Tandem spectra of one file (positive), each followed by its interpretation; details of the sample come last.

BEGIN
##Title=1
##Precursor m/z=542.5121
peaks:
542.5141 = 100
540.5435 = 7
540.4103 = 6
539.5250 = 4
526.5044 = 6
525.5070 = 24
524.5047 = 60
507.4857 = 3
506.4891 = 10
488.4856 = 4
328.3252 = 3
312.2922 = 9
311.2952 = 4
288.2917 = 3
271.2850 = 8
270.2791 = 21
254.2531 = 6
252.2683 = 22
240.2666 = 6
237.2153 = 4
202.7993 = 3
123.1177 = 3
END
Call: Likely formula C33H67NO4 ([M+H]+, ion C33H68NO4+). This scan alone may not settle the call. Elutes at 548 s.
Peak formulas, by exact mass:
  542.5141 = C33H68NO4+ (precursor)
  524.5047 = C33H66NO3+ loss of H2O
  506.4891 = C33H64NO2+ loss of 2 H2O
  270.2791 = C17H36NO+
  252.2683 = C17H34N+
  240.2666 = C16H34N+

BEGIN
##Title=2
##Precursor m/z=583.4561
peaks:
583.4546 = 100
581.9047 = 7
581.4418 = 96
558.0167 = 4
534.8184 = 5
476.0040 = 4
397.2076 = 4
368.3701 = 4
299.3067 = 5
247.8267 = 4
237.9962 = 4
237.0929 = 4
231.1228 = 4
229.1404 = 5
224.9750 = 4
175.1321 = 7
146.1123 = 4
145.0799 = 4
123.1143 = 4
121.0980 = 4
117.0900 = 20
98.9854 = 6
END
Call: Best ion formula, uncertain: C34H63O7+. Elutes at 549 s.

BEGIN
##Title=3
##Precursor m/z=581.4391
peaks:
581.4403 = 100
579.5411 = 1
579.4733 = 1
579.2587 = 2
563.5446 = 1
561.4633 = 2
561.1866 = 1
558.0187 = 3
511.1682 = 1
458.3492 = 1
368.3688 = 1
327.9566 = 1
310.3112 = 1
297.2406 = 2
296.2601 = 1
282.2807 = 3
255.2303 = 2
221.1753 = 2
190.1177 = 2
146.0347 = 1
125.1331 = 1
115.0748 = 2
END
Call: Best ion formula, uncertain: C32H62NaO7+. This ion alone may not settle the call. Elutes at 550 s.

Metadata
Sample origin: Homo sapiens
MS platform: maXis impact HD
Preparation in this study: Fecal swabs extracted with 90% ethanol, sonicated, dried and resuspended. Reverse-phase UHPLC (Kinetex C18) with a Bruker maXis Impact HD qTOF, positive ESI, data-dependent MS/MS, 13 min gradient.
Material: stool (fecal swab)
Method: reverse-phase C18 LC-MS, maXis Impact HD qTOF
Extract: 90% ethanol-water
Study: American Gut Phase 1 - Metabolomics
